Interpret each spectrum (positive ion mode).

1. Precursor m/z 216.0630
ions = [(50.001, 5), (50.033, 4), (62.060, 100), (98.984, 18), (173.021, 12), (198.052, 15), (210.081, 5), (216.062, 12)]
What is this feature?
[M+H]+ of C5H14NO6P, probably glycerol-3-phosphoethanolamine, NCCOP(=O)(O)OCC(O)CO. RT 357 s.
Ranked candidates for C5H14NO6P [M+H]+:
- glycerol-3-phosphoethanolamine, NCCOP(=O)(O)OCC(O)CO: 0.86
- something else: 0.14
Peak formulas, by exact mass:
- 216.062 precursor
- 198.052 C5H13NO5P+ loss of H2O
- 173.021 C3H10O6P+ loss of C2H5N
- 98.984 H4O4P+
- 62.060 C2H8NO+

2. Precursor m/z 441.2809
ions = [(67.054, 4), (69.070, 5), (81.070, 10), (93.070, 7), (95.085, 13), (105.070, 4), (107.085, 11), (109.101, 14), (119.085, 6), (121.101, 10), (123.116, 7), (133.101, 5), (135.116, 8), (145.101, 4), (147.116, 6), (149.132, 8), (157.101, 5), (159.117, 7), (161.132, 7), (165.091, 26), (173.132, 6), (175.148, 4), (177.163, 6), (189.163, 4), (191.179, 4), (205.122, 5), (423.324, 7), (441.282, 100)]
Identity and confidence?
By mass alone: 173.132 C13H17+, 165.091 C10H13O2+, 161.132 C12H17+, 159.117 C12H15+, 149.132 C11H17+, 145.101 C11H13+, 135.116 C10H15+, 133.101 C10H13+, 123.116 C9H15+, 119.085 C9H11+, 109.101 C8H13+, 107.085 C8H11+, 105.070 C8H9+, 95.085 C7H11+, 93.070 C7H9+, 81.070 C6H9+, 69.070 C5H9+, 67.054 C5H7+. RT 330 s.

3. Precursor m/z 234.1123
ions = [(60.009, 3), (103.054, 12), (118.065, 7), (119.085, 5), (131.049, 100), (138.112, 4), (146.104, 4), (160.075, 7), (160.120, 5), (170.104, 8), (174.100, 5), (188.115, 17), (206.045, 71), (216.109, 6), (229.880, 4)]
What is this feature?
Tentative composition C13H16NO3+. RT 246 s.
Peak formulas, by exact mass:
- 160.075 C10H10NO+ loss of C3H6O2
- 131.049 C9H7O+
- 119.085 C9H11+
- 118.065 C8H8N+
- 103.054 C8H7+

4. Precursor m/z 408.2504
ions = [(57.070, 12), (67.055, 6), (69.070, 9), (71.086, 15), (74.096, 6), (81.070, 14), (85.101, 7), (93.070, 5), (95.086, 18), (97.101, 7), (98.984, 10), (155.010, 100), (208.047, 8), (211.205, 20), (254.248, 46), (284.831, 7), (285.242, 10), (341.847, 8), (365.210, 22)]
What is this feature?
Tentative composition C24H35NNaO3+. This ion alone may not settle the call. RT 337 s.
Peak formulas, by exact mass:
- 254.248 C16H32NO+
- 211.205 C14H27O+
- 97.101 C7H13+
- 95.086 C7H11+
- 93.070 C7H9+
- 85.101 C6H13+
- 81.070 C6H9+
- 74.096 C4H12N+
- 71.086 C5H11+
- 69.070 C5H9+
- 67.055 C5H7+
- 57.070 C4H9+

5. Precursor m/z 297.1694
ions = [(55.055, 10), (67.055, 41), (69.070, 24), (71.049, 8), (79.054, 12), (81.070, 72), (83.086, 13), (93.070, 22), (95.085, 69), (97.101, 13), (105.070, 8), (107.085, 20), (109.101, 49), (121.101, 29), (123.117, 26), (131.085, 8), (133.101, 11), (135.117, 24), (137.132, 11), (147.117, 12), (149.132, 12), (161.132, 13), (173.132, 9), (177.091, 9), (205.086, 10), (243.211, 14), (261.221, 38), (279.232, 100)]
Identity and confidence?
Composition C16H25O5+; not identified further. This ion alone may not settle the call. RT 322 s.
Peak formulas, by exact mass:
- 177.091 C11H13O2+
- 173.132 C13H17+
- 161.132 C12H17+
- 149.132 C11H17+
- 147.117 C11H15+
- 137.132 C10H17+
- 135.117 C10H15+
- 133.101 C10H13+
- 131.085 C10H11+
- 123.117 C9H15+
- 109.101 C8H13+
- 107.085 C8H11+
- 105.070 C8H9+
- 97.101 C7H13+
- 95.085 C7H11+
- 93.070 C7H9+
- 83.086 C6H11+
- 81.070 C6H9+
- 79.054 C6H7+
- 71.049 C4H7O+
- 69.070 C5H9+
- 67.055 C5H7+
- 55.055 C4H7+

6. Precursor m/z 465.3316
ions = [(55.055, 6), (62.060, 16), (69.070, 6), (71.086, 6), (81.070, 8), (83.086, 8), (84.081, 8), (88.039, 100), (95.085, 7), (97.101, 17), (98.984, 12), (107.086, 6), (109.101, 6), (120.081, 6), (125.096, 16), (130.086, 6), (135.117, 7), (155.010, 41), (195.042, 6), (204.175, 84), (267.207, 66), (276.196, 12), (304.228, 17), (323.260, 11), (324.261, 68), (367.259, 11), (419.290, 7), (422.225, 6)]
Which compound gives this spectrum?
Tentative composition C26H45N2O5+. RT 348 s.
Peak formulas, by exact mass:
- 419.290 C24H39N2O4+ loss of C2H6O
- 367.259 C20H35N2O4+ loss of C6H10O
- 323.260 C23H33N+•
- 304.228 C19H30NO2+
- 276.196 C17H26NO2+
- 267.207 C15H27N2O2+
- 204.175 C14H22N+
- 135.117 C10H15+
- 130.086 C6H12NO2+
- 125.096 C8H13O+
- 120.081 C8H10N+
- 109.101 C8H13+
- 107.086 C8H11+
- 97.101 C7H13+
- 95.085 C7H11+
- 88.039 C3H6NO2+
- 84.081 C5H10N+
- 83.086 C6H11+
- 81.070 C6H9+
- 71.086 C5H11+
- 69.070 C5H9+
- 62.060 C2H8NO+
- 55.055 C4H7+

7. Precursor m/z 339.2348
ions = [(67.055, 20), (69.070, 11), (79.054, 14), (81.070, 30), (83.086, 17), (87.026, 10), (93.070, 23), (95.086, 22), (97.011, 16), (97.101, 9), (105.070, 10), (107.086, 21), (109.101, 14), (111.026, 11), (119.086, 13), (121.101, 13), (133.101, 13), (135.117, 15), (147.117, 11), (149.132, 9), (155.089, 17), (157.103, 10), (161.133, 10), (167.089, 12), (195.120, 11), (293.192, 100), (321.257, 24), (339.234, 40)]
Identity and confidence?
Precursor loses C2H6O to 293.192. Ranked ion formulas (unconfirmed): C20H35O2S+ 0.86. Assuming C20H35O2S+: fragment formulas: 293.192 C18H29OS+, 195.120 C12H19S+, 167.089 C10H15S+, 161.133 C12H17+, 155.089 C9H15S+, 149.132 C11H17+, 147.117 C11H15+, 135.117 C10H15+, 133.101 C10H13+, 119.086 C9H11+, 111.026 C6H7S+, 109.101 C8H13+, 107.086 C8H11+, 105.070 C8H9+, 97.101 C7H13+, 97.011 C5H5S+, 95.086 C7H11+, 93.070 C7H9+, 87.026 C4H7S+, 83.086 C6H11+, 81.070 C6H9+, 79.054 C6H7+, 69.070 C5H9+, 67.055 C5H7+. RT 313 s.

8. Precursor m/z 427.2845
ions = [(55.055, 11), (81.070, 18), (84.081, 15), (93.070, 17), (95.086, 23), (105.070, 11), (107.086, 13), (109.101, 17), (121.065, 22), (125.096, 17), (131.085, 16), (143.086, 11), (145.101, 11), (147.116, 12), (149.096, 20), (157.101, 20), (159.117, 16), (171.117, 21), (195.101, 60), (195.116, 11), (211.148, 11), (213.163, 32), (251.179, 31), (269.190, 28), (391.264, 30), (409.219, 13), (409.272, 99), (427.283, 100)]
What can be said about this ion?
Precursor loses 2 H2O to 391.264. By mass alone: 171.117 C13H15+, 159.117 C12H15+, 157.101 C12H13+, 149.096 C10H13O+, 147.116 C11H15+, 145.101 C11H13+, 143.086 C11H11+, 131.085 C10H11+, 125.096 C8H13O+, 121.065 C8H9O+, 109.101 C8H13+, 107.086 C8H11+, 105.070 C8H9+, 95.086 C7H11+, 93.070 C7H9+, 84.081 C5H10N+, 81.070 C6H9+. RT 265 s.

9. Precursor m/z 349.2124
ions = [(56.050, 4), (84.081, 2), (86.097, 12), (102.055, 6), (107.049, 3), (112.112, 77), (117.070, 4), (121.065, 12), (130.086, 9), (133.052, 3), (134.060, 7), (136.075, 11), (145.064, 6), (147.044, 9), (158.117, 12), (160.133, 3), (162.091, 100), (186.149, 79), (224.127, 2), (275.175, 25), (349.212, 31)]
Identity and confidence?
Ranked ion formulas (unconfirmed): C19H29N2O4+ 0.50. Top candidate: [M+H]+ of C19H28N2O4. Assuming C19H29N2O4+: fragment formulas: 275.175 C16H23N2O2+, 186.149 C10H20NO2+, 162.091 C10H12NO+, 158.117 C8H16NO2+, 147.044 C9H7O2+, 145.064 C10H9O+, 136.075 C8H10NO+, 134.060 C8H8NO+, 130.086 C6H12NO2+, 121.065 C8H9O+, 112.112 C7H14N+, 102.055 C4H8NO2+, 86.097 C5H12N+, 56.050 C3H6N+. RT 242 s.

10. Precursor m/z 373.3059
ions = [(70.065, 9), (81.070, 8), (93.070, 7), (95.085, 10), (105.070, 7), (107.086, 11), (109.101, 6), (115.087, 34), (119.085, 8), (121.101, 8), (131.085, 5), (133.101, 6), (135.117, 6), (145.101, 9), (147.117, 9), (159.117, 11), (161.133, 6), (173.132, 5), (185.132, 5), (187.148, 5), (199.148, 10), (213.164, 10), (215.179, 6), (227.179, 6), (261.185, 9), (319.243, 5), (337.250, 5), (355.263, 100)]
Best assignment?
Ion C20H41N2O4+, likely [M+H]+ of C20H40N2O4; structure open. Much of the strong signal is not assigned to this ion. RT 310 s.

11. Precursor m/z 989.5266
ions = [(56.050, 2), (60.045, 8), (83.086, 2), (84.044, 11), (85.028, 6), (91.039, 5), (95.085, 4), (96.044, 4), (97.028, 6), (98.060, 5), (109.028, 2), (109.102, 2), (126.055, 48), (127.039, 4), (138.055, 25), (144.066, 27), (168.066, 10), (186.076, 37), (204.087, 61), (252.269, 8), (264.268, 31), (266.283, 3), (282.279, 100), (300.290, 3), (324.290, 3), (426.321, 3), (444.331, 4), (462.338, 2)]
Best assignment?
Tentative composition C44H81N2O22+. RT 304 s.
Peak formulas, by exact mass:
- 282.279 C18H36NO+
- 264.268 C18H34N+
- 252.269 C17H34N+
- 204.087 C8H14NO5+
- 186.076 C8H12NO4+
- 168.066 C8H10NO3+
- 144.066 C6H10NO3+
- 138.055 C7H8NO2+
- 127.039 C6H7O3+
- 126.055 C6H8NO2+
- 98.060 C5H8NO+
- 97.028 C5H5O2+
- 96.044 C5H6NO+
- 91.039 C3H7O3+
- 85.028 C4H5O2+
- 84.044 C4H6NO+
- 60.045 C2H6NO+

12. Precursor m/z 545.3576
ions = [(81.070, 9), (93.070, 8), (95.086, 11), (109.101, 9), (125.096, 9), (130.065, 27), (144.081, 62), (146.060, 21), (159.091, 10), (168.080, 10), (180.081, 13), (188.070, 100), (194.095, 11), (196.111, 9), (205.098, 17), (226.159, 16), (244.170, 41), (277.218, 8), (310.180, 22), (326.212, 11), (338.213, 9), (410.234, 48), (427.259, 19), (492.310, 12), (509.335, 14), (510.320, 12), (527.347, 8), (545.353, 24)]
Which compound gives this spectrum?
Tentative composition C31H49N2O6+. RT 320 s.
Peak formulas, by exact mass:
- 545.353 precursor
- 527.347 C31H47N2O5+ loss of H2O
- 510.320 C31H44NO5+ loss of H2O + NH3
- 492.310 C31H42NO4+ loss of 2 H2O + NH3
- 427.259 C25H35N2O4+
- 326.212 C21H28NO2+
- 310.180 C20H24NO2+
- 244.170 C16H22NO+
- 226.159 C16H20N+
- 205.098 C11H13N2O2+
- 196.111 C14H14N+
- 194.095 C14H12N+
- 188.070 C11H10NO2+
- 180.081 C13H10N+
- 168.080 C12H10N+
- 159.091 C10H11N2+
- 146.060 C9H8NO+
- 144.081 C10H10N+
- 130.065 C9H8N+
- 125.096 C8H13O+
- 109.101 C8H13+
- 95.086 C7H11+
- 93.070 C7H9+
- 81.070 C6H9+

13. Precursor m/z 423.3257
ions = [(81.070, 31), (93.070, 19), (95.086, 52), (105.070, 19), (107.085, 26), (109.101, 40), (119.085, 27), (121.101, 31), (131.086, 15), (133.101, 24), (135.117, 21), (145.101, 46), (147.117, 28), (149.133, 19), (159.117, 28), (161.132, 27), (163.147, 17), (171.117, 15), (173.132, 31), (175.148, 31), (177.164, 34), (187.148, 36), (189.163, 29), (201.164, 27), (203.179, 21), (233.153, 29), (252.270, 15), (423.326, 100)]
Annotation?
By mass alone: 173.132 C13H17+, 171.117 C13H15+, 161.132 C12H17+, 159.117 C12H15+, 149.133 C11H17+, 147.117 C11H15+, 145.101 C11H13+, 135.117 C10H15+, 133.101 C10H13+, 119.085 C9H11+, 109.101 C8H13+, 107.085 C8H11+, 105.070 C8H9+, 95.086 C7H11+, 93.070 C7H9+, 81.070 C6H9+. RT 362 s.

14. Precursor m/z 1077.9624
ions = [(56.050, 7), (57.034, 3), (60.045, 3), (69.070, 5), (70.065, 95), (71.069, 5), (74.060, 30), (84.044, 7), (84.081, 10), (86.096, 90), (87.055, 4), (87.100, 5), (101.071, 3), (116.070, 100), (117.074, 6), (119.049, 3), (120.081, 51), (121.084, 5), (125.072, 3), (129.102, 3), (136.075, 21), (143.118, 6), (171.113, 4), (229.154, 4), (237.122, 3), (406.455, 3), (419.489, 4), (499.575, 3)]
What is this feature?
By mass alone: 143.118 C7H15N2O+, 136.075 C8H10NO+, 120.081 C8H10N+, 116.070 C5H10NO2+, 86.096 C5H12N+, 84.081 C5H10N+, 84.044 C4H6NO+, 74.060 C3H8NO+, 70.065 C4H8N+, 69.070 C5H9+, 56.050 C3H6N+. RT 280 s.

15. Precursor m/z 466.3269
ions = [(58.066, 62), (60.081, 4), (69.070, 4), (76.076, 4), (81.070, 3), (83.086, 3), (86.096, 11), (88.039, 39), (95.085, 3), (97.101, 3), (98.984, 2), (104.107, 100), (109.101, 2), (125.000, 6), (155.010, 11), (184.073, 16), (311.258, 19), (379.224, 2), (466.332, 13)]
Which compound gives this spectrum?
Ranked ion formulas (unconfirmed): C25H44N3O5+ 0.66. Top candidate: [M+H]+ of C25H43N3O5. Assuming C25H44N3O5+: assigned ions: 311.258 C19H35O3+, 104.107 C5H14NO+, 88.039 C3H6NO2+, 86.096 C5H12N+, 76.076 C3H10NO+, 60.081 C3H10N+, 58.066 C3H8N+. RT 351 s.

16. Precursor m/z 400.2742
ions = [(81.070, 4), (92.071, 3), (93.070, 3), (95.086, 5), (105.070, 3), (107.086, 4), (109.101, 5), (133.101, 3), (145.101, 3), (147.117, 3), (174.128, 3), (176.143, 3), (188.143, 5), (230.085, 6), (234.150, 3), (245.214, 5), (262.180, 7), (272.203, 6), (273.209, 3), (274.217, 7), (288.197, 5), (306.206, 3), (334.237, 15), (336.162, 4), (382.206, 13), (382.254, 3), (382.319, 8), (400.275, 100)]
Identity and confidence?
By mass alone: 174.128 C12H16N+, 147.117 C11H15+, 145.101 C11H13+, 133.101 C10H13+, 109.101 C8H13+, 107.086 C8H11+, 105.070 C8H9+, 95.086 C7H11+, 93.070 C7H9+, 92.071 C3H10NO2+, 81.070 C6H9+. RT 263 s.

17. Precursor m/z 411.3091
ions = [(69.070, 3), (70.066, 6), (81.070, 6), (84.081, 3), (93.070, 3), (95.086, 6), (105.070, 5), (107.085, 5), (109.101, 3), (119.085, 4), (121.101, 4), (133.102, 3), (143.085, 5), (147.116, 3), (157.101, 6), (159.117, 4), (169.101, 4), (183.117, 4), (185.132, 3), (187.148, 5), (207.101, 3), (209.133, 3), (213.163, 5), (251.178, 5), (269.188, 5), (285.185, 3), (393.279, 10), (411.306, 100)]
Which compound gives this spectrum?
By mass alone: 169.101 C13H13+, 159.117 C12H15+, 157.101 C12H13+, 143.085 C11H11+, 119.085 C9H11+, 109.101 C8H13+, 107.085 C8H11+, 105.070 C8H9+, 95.086 C7H11+, 93.070 C7H9+, 84.081 C5H10N+, 81.070 C6H9+, 70.066 C4H8N+, 69.070 C5H9+. RT 241 s.

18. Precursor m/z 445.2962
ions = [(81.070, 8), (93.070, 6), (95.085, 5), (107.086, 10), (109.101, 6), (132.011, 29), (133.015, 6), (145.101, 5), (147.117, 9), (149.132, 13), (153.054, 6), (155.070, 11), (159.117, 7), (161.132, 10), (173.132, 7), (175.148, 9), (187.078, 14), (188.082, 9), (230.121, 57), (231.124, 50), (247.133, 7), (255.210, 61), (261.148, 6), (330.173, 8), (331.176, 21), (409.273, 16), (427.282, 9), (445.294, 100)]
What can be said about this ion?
Tentative composition C27H41O5+. A better scan would help confirm this. RT 319 s.

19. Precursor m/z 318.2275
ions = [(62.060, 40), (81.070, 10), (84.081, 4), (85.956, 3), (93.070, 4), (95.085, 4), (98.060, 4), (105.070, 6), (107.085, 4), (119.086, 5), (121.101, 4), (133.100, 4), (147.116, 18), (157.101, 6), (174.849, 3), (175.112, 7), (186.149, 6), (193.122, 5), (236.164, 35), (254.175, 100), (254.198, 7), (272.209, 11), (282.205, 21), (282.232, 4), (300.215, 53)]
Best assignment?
Tentative composition C16H32NO5+. RT 239 s.
Peak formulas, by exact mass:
- 254.175 C14H24NO3+ loss of C2H8O2
- 236.164 C14H22NO2+ loss of C2H10O3
- 186.149 C10H20NO2+
- 157.101 C12H13+
- 147.116 C11H15+
- 119.086 C9H11+
- 105.070 C8H9+
- 81.070 C6H9+
- 62.060 C2H8NO+

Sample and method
Source given for the study: environmental samples
Mass spectrometer: Q Exactive
Sample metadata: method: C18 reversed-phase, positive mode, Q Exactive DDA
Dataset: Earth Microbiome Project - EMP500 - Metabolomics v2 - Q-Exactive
